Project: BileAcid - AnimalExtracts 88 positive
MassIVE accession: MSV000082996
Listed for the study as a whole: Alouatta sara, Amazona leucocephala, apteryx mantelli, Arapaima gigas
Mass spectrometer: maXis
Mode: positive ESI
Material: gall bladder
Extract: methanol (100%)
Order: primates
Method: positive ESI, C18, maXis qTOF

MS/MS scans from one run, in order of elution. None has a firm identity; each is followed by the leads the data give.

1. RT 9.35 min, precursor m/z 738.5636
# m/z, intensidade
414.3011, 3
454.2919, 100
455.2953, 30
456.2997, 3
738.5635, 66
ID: Tentatively CCCCCCCCCCCCCCCCCC(=O)OC1CCC2(C)C(CCC3C2CC(O)C2(C)C(C(C)CCC(=O)NCC(=O)O)CCC32)C1 or a related isomer (C44H77NO6, [M+Na]+). (p = 0.51).
Assigned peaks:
  454.2919 = C26H41NNaO4+
  738.5635 = C44H77NNaO6+ precursor
Candidates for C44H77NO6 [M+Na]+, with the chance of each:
  CCCCCCCCCCCCCCCCCC(=O)OC1CCC2(C)C(CCC3C2CC(O)C2(C)C(C(C)CCC(=O)NCC(=O)O)CCC32)C1, p=35%
  CCCCCCCCCCCCCCCCCC(=O)OC1CCC2(C)C(C1)CC(O)C1C2CCC2(C)C(C(C)CCC(=O)NCC(=O)O)CCC12 (in silico), p=6%
  other, p=59%

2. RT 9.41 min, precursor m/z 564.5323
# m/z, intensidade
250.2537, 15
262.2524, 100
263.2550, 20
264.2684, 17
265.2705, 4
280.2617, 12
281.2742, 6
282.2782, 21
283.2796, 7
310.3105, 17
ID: Tentatively the lipid Cer 36:2;O2 (C36H69NO3, [M+H]+). (p = 0.68).
Assigned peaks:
  262.2524 = C18H32N+
  264.2684 = C18H34N+
  282.2782 = C18H36NO+
  310.3105 = C20H40NO+

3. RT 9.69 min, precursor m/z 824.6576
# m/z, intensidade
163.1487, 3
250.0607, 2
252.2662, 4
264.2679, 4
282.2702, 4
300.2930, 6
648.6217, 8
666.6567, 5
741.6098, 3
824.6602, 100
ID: Ion formula C46H91NNaO9+; adduct and structure open. Another ion of the same compound would help confirm this.
